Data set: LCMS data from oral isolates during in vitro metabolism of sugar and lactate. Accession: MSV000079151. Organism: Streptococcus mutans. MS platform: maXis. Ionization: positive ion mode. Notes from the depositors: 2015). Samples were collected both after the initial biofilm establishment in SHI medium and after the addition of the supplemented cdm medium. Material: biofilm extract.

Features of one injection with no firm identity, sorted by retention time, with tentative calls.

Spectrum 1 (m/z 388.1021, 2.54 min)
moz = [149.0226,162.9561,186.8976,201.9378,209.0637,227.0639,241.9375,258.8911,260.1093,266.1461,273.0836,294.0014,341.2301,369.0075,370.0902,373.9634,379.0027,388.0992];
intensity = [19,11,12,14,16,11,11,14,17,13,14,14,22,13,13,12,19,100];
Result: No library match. Formula: undetermined. Mass differences fit H2O to 370.0902.

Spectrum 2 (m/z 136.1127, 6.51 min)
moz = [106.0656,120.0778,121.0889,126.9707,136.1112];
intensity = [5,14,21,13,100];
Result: Composition C9H14N+; not identified further.

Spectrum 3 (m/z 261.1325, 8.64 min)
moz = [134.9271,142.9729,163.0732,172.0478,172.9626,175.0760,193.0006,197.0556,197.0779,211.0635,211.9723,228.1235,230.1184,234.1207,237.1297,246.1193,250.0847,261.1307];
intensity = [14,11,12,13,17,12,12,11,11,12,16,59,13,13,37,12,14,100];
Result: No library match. Formula: undetermined. Mass differences fit HCN to 234.1207.

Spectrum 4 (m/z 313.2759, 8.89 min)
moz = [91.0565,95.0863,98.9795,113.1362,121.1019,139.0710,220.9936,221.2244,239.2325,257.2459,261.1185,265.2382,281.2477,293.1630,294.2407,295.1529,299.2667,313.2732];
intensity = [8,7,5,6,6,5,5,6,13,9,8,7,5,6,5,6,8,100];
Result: Composition C19H37O3+; not identified further. This ion alone may not settle the call.

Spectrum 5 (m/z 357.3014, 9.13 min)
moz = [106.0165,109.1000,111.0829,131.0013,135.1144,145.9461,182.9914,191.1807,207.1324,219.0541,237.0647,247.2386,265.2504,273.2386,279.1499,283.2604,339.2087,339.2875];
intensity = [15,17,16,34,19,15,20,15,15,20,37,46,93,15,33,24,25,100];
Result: Likely formula C21H40O4 ([M+H]+, ion C21H41O4+). Much of the strong signal is not assigned to this ion.
